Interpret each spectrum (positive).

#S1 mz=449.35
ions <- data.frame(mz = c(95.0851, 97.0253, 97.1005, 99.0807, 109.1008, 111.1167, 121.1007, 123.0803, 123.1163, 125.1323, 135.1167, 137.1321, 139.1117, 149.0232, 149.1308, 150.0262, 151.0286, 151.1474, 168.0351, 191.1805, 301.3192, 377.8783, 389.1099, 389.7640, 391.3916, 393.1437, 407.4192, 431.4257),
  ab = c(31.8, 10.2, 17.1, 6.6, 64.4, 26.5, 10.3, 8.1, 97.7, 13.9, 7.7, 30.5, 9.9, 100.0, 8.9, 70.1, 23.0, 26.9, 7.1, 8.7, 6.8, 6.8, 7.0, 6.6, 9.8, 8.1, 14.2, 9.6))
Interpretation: Small ions: 151.1474 C11H19+, 139.1117 C9H15O+, 137.1321 C10H17+, 135.1167 C10H15+, 125.1323 C9H17+, 123.1163 C9H15+, 123.0803 C8H11O+, 121.1007 C9H13+, 111.1167 C8H15+, 109.1008 C8H13+, 99.0807 C6H11O+, 97.1005 C7H13+, 95.0851 C7H11+. Formula: undetermined. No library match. Elutes at 43.9 min.

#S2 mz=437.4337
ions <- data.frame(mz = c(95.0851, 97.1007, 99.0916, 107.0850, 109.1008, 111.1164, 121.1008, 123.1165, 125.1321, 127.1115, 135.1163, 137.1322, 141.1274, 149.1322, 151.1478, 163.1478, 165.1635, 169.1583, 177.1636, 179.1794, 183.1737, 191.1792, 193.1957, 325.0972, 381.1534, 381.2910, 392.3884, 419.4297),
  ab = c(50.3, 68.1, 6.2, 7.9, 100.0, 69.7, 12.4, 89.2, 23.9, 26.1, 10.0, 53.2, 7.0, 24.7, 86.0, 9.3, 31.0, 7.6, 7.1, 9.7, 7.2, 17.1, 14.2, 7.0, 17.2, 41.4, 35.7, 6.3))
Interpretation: Small ions: 165.1635 C12H21+, 163.1478 C12H19+, 151.1478 C11H19+, 149.1322 C11H17+, 141.1274 C9H17O+, 137.1322 C10H17+, 135.1163 C10H15+, 125.1321 C9H17+, 123.1165 C9H15+, 121.1008 C9H13+, 111.1164 C8H15+, 109.1008 C8H13+, 107.0850 C8H11+, 99.0916 C5H11N2+, 97.1007 C7H13+, 95.0851 C7H11+. Formula: undetermined. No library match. Elutes at 42.7 min.

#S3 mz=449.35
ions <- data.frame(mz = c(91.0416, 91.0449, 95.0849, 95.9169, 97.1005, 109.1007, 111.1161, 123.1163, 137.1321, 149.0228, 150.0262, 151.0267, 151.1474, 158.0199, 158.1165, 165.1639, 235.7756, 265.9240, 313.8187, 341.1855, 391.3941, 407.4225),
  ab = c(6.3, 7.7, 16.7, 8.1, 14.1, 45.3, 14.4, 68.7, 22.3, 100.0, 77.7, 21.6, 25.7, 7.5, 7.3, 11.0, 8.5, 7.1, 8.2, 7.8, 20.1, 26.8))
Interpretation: Small ions: 165.1639 C12H21+, 151.1474 C11H19+, 137.1321 C10H17+, 123.1163 C9H15+, 111.1161 C8H15+, 109.1007 C8H13+, 97.1005 C7H13+, 95.0849 C7H11+. Formula: undetermined. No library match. Elutes at 45.0 min.

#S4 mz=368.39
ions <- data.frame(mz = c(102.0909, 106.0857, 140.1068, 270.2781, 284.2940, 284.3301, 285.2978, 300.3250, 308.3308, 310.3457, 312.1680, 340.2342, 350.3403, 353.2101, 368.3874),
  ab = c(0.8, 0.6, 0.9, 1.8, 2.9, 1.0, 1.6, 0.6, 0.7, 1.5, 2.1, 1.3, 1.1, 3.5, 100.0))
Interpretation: Small ions: 140.1068 C8H14NO+, 106.0857 C4H12NO2+. Formula: undetermined. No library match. Elutes at 43.9 min.

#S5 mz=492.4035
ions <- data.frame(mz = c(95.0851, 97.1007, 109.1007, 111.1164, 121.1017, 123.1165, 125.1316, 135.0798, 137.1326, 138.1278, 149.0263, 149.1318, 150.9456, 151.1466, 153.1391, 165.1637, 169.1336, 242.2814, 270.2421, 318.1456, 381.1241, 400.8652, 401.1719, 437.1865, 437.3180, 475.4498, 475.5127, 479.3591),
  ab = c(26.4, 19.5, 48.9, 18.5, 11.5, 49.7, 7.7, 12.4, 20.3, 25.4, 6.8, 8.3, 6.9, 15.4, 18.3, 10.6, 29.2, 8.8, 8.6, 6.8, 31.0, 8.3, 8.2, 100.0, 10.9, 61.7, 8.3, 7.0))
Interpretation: Small ions: 169.1336 C9H17N2O+, 165.1637 C12H21+, 153.1391 C9H17N2+, 149.1318 C11H17+, 138.1278 C9H16N+, 137.1326 C10H17+, 125.1316 C9H17+, 123.1165 C9H15+, 121.1017 C9H13+, 111.1164 C8H15+, 109.1007 C8H13+, 97.1007 C7H13+, 95.0851 C7H11+. Formula: undetermined. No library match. Elutes at 43.4 min.

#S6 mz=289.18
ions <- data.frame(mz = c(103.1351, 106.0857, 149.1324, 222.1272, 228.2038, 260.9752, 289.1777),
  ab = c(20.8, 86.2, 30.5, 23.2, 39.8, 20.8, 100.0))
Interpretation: Small ions: 149.1324 C11H17+. Formula: undetermined. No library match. Elutes at 43.6 min.

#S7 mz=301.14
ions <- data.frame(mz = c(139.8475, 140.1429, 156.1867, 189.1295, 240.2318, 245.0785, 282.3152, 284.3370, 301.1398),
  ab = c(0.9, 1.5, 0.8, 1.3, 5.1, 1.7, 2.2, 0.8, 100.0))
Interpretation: Small ions: 140.1429 C9H18N+. Formula: undetermined. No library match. Elutes at 43.4 min.

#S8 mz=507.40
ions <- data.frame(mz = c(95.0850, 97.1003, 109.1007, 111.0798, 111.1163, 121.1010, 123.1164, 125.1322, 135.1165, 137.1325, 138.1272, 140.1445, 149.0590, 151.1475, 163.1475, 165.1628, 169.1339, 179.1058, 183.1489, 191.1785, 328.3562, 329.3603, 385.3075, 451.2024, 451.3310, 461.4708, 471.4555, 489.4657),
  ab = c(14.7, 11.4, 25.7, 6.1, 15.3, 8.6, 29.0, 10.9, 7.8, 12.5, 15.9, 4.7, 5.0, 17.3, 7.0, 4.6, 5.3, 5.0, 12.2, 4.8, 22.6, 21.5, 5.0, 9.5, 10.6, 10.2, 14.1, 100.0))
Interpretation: Small ions: 169.1339 C9H17N2O+, 163.1475 C12H19+, 151.1475 C11H19+, 138.1272 C9H16N+, 137.1325 C10H17+, 135.1165 C10H15+, 125.1322 C9H17+, 123.1164 C9H15+, 121.1010 C9H13+, 111.1163 C8H15+, 109.1007 C8H13+, 97.1003 C7H13+, 95.0850 C7H11+. Formula: undetermined. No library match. Elutes at 45.0 min.

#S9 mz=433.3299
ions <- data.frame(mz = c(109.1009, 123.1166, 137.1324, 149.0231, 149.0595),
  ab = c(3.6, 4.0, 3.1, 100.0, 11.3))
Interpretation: Formula: undetermined. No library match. Elutes at 45.0 min.

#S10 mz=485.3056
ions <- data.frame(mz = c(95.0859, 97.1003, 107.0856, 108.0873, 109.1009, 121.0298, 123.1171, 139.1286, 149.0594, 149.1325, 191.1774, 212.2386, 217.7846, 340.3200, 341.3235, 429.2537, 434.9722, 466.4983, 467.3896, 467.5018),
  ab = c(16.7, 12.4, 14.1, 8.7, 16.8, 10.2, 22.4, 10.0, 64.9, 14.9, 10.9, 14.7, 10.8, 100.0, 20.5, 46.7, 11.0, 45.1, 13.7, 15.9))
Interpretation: Small ions: 149.1325 C11H17+, 123.1171 C9H15+, 109.1009 C8H13+, 107.0856 C8H11+, 97.1003 C7H13+, 95.0859 C7H11+. Formula: undetermined. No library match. Elutes at 45.2 min.

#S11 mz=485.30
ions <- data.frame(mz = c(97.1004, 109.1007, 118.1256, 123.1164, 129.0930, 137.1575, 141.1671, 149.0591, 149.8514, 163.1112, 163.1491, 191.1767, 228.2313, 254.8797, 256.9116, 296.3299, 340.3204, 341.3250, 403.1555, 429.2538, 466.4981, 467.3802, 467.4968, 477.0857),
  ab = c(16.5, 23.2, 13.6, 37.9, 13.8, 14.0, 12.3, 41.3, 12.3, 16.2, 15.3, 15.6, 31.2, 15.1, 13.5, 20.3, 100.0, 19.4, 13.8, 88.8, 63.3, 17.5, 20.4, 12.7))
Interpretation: Small ions: 123.1164 C9H15+, 109.1007 C8H13+, 97.1004 C7H13+. Formula: undetermined. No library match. Elutes at 44.1 min.

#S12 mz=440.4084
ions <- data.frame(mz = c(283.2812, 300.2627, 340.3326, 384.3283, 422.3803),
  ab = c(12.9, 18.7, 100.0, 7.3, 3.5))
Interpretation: Formula: undetermined. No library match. Elutes at 45.3 min.

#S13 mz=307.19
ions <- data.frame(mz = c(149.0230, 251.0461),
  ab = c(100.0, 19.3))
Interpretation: Formula: undetermined. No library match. Elutes at 44.7 min.

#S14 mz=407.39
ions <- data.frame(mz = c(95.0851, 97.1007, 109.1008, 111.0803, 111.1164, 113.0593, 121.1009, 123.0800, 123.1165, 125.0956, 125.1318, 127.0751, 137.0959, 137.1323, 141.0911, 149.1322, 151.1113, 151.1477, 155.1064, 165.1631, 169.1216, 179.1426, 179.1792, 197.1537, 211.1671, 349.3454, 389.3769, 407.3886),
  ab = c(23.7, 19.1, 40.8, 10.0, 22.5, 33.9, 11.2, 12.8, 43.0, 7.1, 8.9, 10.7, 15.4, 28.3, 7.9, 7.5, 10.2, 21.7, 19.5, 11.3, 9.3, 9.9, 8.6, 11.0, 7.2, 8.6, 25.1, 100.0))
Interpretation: Small ions: 165.1631 C12H21+, 155.1064 C9H15O2+, 151.1477 C11H19+, 149.1322 C11H17+, 141.0911 C8H13O2+, 137.1323 C10H17+, 137.0959 C9H13O+, 125.1318 C9H17+, 123.1165 C9H15+, 121.1009 C9H13+, 111.1164 C8H15+, 111.0803 C7H11O+, 109.1008 C8H13+, 97.1007 C7H13+, 95.0851 C7H11+. Formula: undetermined. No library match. Elutes at 44.8 min.

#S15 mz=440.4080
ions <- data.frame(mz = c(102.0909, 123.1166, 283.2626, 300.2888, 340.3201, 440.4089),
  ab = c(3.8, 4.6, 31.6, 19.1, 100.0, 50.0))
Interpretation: Formula: undetermined. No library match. Elutes at 44.2 min.

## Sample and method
Organism or sample type: Homo sapiens
Acquired on: LTQ Orbitrap Velos
Method: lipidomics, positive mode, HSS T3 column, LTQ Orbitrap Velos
Treatment: icMERS-CoV infection
Extract: MPLEx chloroform phase (lipids)
Material: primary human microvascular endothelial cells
Time: 48 h
Dataset: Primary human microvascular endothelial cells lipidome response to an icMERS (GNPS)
Keywords: omics, lipidomics, MERS-CoV
Repository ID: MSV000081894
